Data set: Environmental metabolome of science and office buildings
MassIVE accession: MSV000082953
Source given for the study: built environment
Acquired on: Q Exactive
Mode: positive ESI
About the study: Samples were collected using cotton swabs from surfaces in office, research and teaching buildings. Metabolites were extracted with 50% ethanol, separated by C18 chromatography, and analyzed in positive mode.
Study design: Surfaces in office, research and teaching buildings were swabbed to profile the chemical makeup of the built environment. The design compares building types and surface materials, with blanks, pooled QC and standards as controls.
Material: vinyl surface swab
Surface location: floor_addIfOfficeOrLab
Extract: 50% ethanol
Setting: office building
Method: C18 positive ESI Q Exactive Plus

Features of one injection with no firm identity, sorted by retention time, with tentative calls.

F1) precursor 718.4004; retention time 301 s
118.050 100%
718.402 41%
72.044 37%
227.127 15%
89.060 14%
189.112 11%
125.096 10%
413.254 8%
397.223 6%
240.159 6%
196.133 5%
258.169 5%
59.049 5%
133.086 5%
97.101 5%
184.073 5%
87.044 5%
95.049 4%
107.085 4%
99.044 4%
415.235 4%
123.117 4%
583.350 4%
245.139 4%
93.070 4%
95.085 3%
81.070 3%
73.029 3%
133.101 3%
Formula candidates: C35H60NO14+ (97% of fragment height). Under C35H60NO14+: fragments: 413.254 C22H37O7+, 397.223 C21H33O7+, 258.169 C13H24NO4+, 240.159 C13H22NO3+, 227.127 C12H19O4+, 196.133 C11H18NO2+, 189.112 C9H17O4+, 133.086 C6H13O3+, 125.096 C8H13O+, 123.117 C9H15+, 107.085 C8H11+, 99.044 C5H7O2+, 97.101 C7H13+, 95.049 C6H7O+, 89.060 C4H9O2+, 87.044 C4H7O2+, 59.049 C3H7O+. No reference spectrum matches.

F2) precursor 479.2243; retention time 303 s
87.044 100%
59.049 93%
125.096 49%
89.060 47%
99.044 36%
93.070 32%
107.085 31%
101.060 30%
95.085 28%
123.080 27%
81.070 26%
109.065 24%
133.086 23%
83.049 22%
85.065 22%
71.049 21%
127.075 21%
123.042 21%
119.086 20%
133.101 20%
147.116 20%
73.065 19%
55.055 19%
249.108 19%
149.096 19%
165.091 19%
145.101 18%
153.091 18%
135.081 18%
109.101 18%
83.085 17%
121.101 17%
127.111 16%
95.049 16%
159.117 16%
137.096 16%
By mass alone: 165.091 C10H13O2+, 159.117 C12H15+, 149.096 C10H13O+, 147.116 C11H15+, 145.101 C11H13+, 137.096 C9H13O+, 135.081 C9H11O+, 133.101 C10H13+, 133.086 C6H13O3+, 127.111 C8H15O+, 127.075 C7H11O2+, 125.096 C8H13O+, 123.080 C8H11O+, 121.101 C9H13+, 119.086 C9H11+, 109.101 C8H13+, 109.065 C7H9O+, 107.085 C8H11+, 101.060 C5H9O2+, 99.044 C5H7O2+, 95.085 C7H11+, 95.049 C6H7O+, 93.070 C7H9+, 89.060 C4H9O2+, 87.044 C4H7O2+, 85.065 C5H9O+, 83.085 C6H11+, 83.049 C5H7O+, 81.070 C6H9+, 73.065 C4H9O+, 71.049 C4H7O+, 59.049 C3H7O+, 55.055 C4H7+. Commonly read as 133.086 (polyethylene glycol unit), 89.060 (polyethylene glycol unit), though other structures fit. Formula candidates: C23H36NaO9+ (96% of fragment height); C18H40O12P+ (96% of fragment height). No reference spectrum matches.

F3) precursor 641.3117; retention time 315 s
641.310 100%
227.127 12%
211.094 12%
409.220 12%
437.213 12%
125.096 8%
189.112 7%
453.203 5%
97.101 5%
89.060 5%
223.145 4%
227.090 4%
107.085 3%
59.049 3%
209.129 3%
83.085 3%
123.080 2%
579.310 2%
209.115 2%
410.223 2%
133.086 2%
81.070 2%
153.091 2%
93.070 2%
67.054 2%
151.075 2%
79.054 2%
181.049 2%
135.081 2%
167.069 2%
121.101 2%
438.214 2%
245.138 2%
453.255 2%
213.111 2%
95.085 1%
C30H50NaO13+; most likely C30H50O13 as [M+Na]+. No structure assigned. Another ion of the same compound would help confirm this.
Peak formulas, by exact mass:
- 59.049 C3H7O+
- 67.054 C5H7+
- 79.054 C6H7+
- 81.070 C6H9+
- 83.085 C6H11+
- 89.060 C4H9O2+
- 93.070 C7H9+
- 95.085 C7H11+
- 97.101 C7H13+
- 107.085 C8H11+
- 121.101 C9H13+
- 123.080 C8H11O+
- 125.096 C8H13O+
- 133.086 C6H13O3+
- 135.081 C9H11O+
- 151.075 C9H11O2+
- 153.091 C9H13O2+
- 167.069 C9H11O3+
- 181.049 C9H9O4+
- 189.112 C9H17O4+
- 209.115 C10H18NaO3+
- 211.094 C9H16NaO4+
- 213.111 C11H17O4+
- 227.090 C11H15O5+
- 227.127 C12H19O4+
- 245.138 C12H21O5+
- 409.220 C20H34NaO7+
- 437.213 C21H34NaO8+
- 641.310 precursor

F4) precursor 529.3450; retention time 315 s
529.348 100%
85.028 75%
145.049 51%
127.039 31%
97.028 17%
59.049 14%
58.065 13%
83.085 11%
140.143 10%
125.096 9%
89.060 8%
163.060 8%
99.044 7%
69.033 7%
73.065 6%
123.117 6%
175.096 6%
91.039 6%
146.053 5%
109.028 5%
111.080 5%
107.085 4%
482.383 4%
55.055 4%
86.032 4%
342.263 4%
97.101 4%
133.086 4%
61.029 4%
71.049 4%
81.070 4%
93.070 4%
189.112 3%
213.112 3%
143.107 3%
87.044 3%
By mass alone: 163.060 C6H11O5+, 145.049 C6H9O4+, 140.143 C9H18N+, 133.086 C6H13O3+, 127.039 C6H7O3+, 125.096 C8H13O+, 123.117 C9H15+, 111.080 C7H11O+, 109.028 C6H5O2+, 107.085 C8H11+, 99.044 C5H7O2+, 97.101 C7H13+, 97.028 C5H5O2+, 91.039 C3H7O3+, 89.060 C4H9O2+, 85.028 C4H5O2+, 83.085 C6H11+, 73.065 C4H9O+, 69.033 C4H5O+, 61.029 C2H5O2+, 59.049 C3H7O+, 58.065 C3H8N+, 55.055 C4H7+. Formula: undetermined. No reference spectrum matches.

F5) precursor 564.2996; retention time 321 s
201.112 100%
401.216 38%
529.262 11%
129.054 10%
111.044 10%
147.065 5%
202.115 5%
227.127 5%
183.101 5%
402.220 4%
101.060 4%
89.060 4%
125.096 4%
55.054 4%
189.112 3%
Ion formula probably C26H46NO12+. This scan alone may not settle the call.
Peak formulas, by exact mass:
- 89.060 C4H9O2+
- 101.060 C5H9O2+
- 111.044 C6H7O2+
- 125.096 C8H13O+
- 129.054 C6H9O3+
- 147.065 C6H11O4+
- 183.101 C10H15O3+
- 201.112 C10H17O4+
- 227.127 C12H19O4+
- 401.216 C20H33O8+ (loss of C6H13NO4)
Possible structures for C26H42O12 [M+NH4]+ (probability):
- O=C(O)CCCCC(=O)OCCCCOC(=O)CCCCC(=O)OCCCCOC(=O)CCCCC(=O)O (in silico) 0.11
- other 0.89

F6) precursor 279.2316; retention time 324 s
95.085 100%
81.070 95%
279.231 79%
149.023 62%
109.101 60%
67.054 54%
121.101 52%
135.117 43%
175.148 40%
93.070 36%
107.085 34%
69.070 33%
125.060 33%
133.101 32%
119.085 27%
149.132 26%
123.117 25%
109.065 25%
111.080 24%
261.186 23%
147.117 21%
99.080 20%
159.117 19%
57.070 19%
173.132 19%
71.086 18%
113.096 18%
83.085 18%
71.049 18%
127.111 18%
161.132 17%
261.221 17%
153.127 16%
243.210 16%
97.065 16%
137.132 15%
A weak lead: FA 18:2;O, C18H32O3, [M+H-H2O]+.
Peak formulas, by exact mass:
- 57.070 C4H9+
- 67.054 C5H7+
- 69.070 C5H9+
- 71.049 C4H7O+
- 71.086 C5H11+
- 81.070 C6H9+ (loss of C12H22O2)
- 83.085 C6H11+ (loss of C12H20O2)
- 93.070 C7H9+ (loss of C11H22O2)
- 95.085 C7H11+ (loss of C11H20O2)
- 97.065 C6H9O+ (loss of C12H22O)
- 99.080 C6H11O+ (loss of C12H20O)
- 107.085 C8H11+ (loss of C10H20O2)
- 109.065 C7H9O+ (loss of C11H22O)
- 109.101 C8H13+ (loss of C10H18O2)
- 111.080 C7H11O+ (loss of C11H20O)
- 113.096 C7H13O+ (loss of C11H18O)
- 119.085 C9H11+ (loss of C9H20O2)
- 121.101 C9H13+ (loss of C9H18O2)
- 123.117 C9H15+ (loss of C9H16O2)
- 125.060 C7H9O2+ (loss of C11H22)
- 127.111 C8H15O+ (loss of C10H16O)
- 133.101 C10H13+ (loss of C8H18O2)
- 135.117 C10H15+ (loss of C8H16O2)
- 137.132 C10H17+ (loss of C8H14O2)
- 147.117 C11H15+ (loss of C7H16O2)
- 149.132 C11H17+ (loss of C7H14O2)
- 153.127 C10H17O+ (loss of C8H14O)
- 161.132 C12H17+ (loss of C6H14O2)
- 175.148 C13H19+ (loss of C5H12O2)
- 243.210 C18H27+ (loss of 2 H2O)
- 261.221 C18H29O+ (loss of H2O)
- 279.231 precursor

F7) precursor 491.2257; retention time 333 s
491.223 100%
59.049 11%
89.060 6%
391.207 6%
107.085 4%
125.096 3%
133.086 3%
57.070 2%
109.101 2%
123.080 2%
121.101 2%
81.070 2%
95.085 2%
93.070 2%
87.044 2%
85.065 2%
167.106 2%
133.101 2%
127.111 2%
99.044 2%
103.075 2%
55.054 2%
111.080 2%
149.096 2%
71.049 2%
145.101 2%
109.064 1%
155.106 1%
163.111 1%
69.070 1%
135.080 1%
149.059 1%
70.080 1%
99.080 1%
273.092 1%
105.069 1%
Ion formula probably C24H36NaO9+. Another ion of the same compound would help confirm this.
Peak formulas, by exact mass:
- 55.054 C4H7+
- 57.070 C4H9+
- 59.049 C3H7O+
- 69.070 C5H9+
- 71.049 C4H7O+
- 81.070 C6H9+
- 85.065 C5H9O+
- 87.044 C4H7O2+
- 89.060 C4H9O2+
- 93.070 C7H9+
- 95.085 C7H11+
- 99.044 C5H7O2+
- 99.080 C6H11O+
- 103.075 C5H11O2+
- 105.069 C8H9+
- 107.085 C8H11+
- 109.064 C7H9O+
- 109.101 C8H13+
- 111.080 C7H11O+
- 121.101 C9H13+
- 123.080 C8H11O+
- 125.096 C8H13O+
- 127.111 C8H15O+
- 133.086 C6H13O3+
- 133.101 C10H13+
- 135.080 C9H11O+
- 145.101 C11H13+
- 149.059 C9H9O2+
- 149.096 C10H13O+
- 155.106 C9H15O2+
- 163.111 C11H15O+
- 167.106 C10H15O2+
- 491.223 precursor

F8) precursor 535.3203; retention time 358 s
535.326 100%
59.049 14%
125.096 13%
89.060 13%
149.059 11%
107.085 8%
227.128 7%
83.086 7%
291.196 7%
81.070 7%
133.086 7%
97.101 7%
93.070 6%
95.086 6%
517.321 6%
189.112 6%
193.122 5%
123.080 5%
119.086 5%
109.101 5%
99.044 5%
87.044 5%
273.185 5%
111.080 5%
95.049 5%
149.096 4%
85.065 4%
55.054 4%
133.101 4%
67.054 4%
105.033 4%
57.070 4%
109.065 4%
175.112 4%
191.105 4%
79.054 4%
By mass alone: 149.096 C10H13O+, 133.101 C10H13+, 133.086 C6H13O3+, 125.096 C8H13O+, 123.080 C8H11O+, 119.086 C9H11+, 111.080 C7H11O+, 109.101 C8H13+, 109.065 C7H9O+, 107.085 C8H11+, 99.044 C5H7O2+, 97.101 C7H13+, 95.086 C7H11+, 95.049 C6H7O+, 93.070 C7H9+, 89.060 C4H9O2+, 87.044 C4H7O2+, 85.065 C5H9O+, 83.086 C6H11+, 81.070 C6H9+, 79.054 C6H7+, 67.054 C5H7+, 59.049 C3H7O+, 57.070 C4H9+, 55.054 C4H7+. Commonly read as 133.086 (polyethylene glycol unit), 89.060 (polyethylene glycol unit), though other structures fit. Formula: undetermined. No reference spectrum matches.

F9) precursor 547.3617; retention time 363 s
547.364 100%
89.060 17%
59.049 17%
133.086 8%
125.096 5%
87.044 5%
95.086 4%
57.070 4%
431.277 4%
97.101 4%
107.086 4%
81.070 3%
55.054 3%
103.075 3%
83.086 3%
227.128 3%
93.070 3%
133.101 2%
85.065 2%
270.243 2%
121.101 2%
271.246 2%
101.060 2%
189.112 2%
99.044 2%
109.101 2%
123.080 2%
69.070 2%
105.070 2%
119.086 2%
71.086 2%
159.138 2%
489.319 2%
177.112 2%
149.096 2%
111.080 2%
Formula candidates: C32H51O7+ (92% of fragment height). Under C32H51O7+: fragment formulas: 489.319 C29H45O6+, 227.128 C12H19O4+, 189.112 C9H17O4+, 159.138 C9H19O2+, 149.096 C10H13O+, 133.101 C10H13+, 125.096 C8H13O+, 123.080 C8H11O+, 121.101 C9H13+, 119.086 C9H11+, 111.080 C7H11O+, 109.101 C8H13+, 107.086 C8H11+, 105.070 C8H9+, 103.075 C5H11O2+, 101.060 C5H9O2+, 99.044 C5H7O2+, 97.101 C7H13+, 95.086 C7H11+, 93.070 C7H9+, 87.044 C4H7O2+, 85.065 C5H9O+, 83.086 C6H11+, 81.070 C6H9+, 71.086 C5H11+, 69.070 C5H9+, 59.049 C3H7O+, 57.070 C4H9+, 55.054 C4H7+. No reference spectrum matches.

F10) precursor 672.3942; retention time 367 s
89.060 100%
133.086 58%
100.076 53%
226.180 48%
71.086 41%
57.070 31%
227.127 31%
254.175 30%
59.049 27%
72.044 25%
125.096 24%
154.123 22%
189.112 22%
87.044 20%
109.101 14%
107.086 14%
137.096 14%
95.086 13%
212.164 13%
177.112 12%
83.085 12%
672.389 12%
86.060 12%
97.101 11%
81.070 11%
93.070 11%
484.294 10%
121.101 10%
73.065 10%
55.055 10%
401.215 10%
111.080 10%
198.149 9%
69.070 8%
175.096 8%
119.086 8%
Ion formula probably C34H58NO12+.
Peak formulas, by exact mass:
- 55.055 C4H7+
- 57.070 C4H9+
- 59.049 C3H7O+
- 69.070 C5H9+
- 71.086 C5H11+
- 72.044 C3H6NO+
- 73.065 C4H9O+
- 81.070 C6H9+
- 83.085 C6H11+
- 86.060 C4H8NO+
- 87.044 C4H7O2+
- 89.060 C4H9O2+
- 93.070 C7H9+
- 95.086 C7H11+
- 97.101 C7H13+
- 100.076 C5H10NO+
- 107.086 C8H11+
- 109.101 C8H13+
- 111.080 C7H11O+
- 119.086 C9H11+
- 121.101 C9H13+
- 125.096 C8H13O+
- 133.086 C6H13O3+
- 137.096 C9H13O+
- 154.123 C9H16NO+
- 175.096 C8H15O4+
- 177.112 C8H17O4+
- 189.112 C9H17O4+
- 198.149 C11H20NO2+
- 212.164 C12H22NO2+
- 226.180 C13H24NO2+
- 227.127 C12H19O4+
- 254.175 C14H24NO3+
- 401.215 C20H33O8+
- 672.389 precursor

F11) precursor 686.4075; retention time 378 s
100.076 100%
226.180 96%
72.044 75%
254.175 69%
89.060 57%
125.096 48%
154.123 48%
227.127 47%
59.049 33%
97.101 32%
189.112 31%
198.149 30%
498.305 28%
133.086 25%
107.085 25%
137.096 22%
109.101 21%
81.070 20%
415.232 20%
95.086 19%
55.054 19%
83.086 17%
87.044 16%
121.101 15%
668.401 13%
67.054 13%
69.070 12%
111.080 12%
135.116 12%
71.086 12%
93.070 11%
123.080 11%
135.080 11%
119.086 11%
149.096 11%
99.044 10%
By mass alone: 154.123 C9H16NO+, 149.096 C10H13O+, 137.096 C9H13O+, 135.116 C10H15+, 135.080 C9H11O+, 133.086 C6H13O3+, 125.096 C8H13O+, 123.080 C8H11O+, 121.101 C9H13+, 119.086 C9H11+, 111.080 C7H11O+, 109.101 C8H13+, 107.085 C8H11+, 100.076 C5H10NO+, 99.044 C5H7O2+, 97.101 C7H13+, 95.086 C7H11+, 93.070 C7H9+, 89.060 C4H9O2+, 87.044 C4H7O2+, 83.086 C6H11+, 81.070 C6H9+, 72.044 C3H6NO+, 71.086 C5H11+, 69.070 C5H9+, 67.054 C5H7+, 59.049 C3H7O+, 55.054 C4H7+. Commonly read as 133.086 (polyethylene glycol unit), 89.060 (polyethylene glycol unit), though other structures fit. Formula candidates: C33H61NNaO12+ (100% of fragment height). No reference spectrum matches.

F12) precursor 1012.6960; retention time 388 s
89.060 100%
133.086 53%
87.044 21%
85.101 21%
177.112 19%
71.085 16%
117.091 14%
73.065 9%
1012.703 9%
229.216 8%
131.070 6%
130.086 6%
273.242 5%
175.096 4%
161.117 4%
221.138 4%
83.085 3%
C48H102NO20+; most likely C48H98O20 as [M+NH4]+. No structure assigned.
Peak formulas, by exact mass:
- 71.085 C5H11+
- 73.065 C4H9O+
- 85.101 C6H13+
- 87.044 C4H7O2+
- 89.060 C4H9O2+
- 117.091 C6H13O2+
- 131.070 C6H11O3+
- 133.086 C6H13O3+
- 175.096 C8H15O4+
- 177.112 C8H17O4+
- 229.216 C14H29O2+
- 273.242 C16H33O3+
- 1012.703 precursor
Possible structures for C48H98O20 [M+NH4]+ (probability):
- CCCCCCCCCCOCCOCCOCCOCCOCCOCCOCCOCCOCCOCCOCCOCCOCCOCCOCCOCCOCCOCCOCCO 0.46
- other 0.54

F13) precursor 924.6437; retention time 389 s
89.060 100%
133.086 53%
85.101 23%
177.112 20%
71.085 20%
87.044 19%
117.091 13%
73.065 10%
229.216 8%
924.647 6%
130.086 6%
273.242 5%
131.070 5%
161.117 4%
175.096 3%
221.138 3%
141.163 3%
[M+NH4]+ of C44H90O18; a weak lead is CCCCCCCCCCOCCOCCOCCOCCOCCOCCOCCOCCOCCOCCOCCOCCOCCOCCOCCOCCOCCO or something close to it.
Peak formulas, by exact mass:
- 71.085 C5H11+
- 73.065 C4H9O+
- 85.101 C6H13+
- 87.044 C4H7O2+
- 89.060 C4H9O2+
- 117.091 C6H13O2+
- 131.070 C6H11O3+
- 133.086 C6H13O3+
- 177.112 C8H17O4+
- 229.216 C14H29O2+
- 273.242 C16H33O3+
- 924.647 precursor
Possible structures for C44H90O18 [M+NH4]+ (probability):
- CCCCCCCCCCOCCOCCOCCOCCOCCOCCOCCOCCOCCOCCOCCOCCOCCOCCOCCOCCOCCO 0.41
- other 0.59

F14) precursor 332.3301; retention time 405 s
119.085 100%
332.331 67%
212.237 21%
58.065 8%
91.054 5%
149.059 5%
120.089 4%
Likely dodecyl-[(4-ethylphenyl)methyl]-dimethylazanium, CCCCCCCCCCCC[N+](C)(C)Cc1ccc(CC)cc1 or a close isomer (C23H42N, [M]+).
Peak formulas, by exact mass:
- 58.065 C3H8N+
- 91.054 C7H7+
- 119.085 C9H11+
- 212.237 C14H30N+ (loss of C9H12)
- 332.331 precursor
Possible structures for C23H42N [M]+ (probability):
- dodecyl-[(4-ethylphenyl)methyl]-dimethylazanium, CCCCCCCCCCCC[N+](C)(C)Cc1ccc(CC)cc1 0.72
- other 0.28

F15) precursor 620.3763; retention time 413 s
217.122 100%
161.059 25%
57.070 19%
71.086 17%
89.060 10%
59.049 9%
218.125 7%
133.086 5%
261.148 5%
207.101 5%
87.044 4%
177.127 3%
By mass alone: 89.060 C4H9O2+, 71.086 C5H11+, 59.049 C3H7O+, 57.070 C4H9+. Formula candidates: C29H54N3O11+ (98% of fragment height). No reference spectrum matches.

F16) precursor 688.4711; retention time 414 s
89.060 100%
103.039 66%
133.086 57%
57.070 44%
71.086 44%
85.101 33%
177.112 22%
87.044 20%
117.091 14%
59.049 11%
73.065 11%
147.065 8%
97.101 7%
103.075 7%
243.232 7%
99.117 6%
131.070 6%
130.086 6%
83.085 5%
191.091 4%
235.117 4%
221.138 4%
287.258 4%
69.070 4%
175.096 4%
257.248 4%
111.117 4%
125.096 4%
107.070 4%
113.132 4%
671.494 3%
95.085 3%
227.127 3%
By mass alone: 147.065 C6H11O4+, 133.086 C6H13O3+, 131.070 C6H11O3+, 130.086 C6H12NO2+, 117.091 C6H13O2+, 103.075 C5H11O2+, 103.039 C4H7O3+, 99.117 C7H15+, 97.101 C7H13+, 89.060 C4H9O2+, 87.044 C4H7O2+, 85.101 C6H13+, 83.085 C6H11+, 73.065 C4H9O+, 71.086 C5H11+, 59.049 C3H7O+, 57.070 C4H9+. Commonly read as 133.086 (polyethylene glycol unit), 89.060 (polyethylene glycol unit), though other structures fit. Formula: undetermined. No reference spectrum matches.
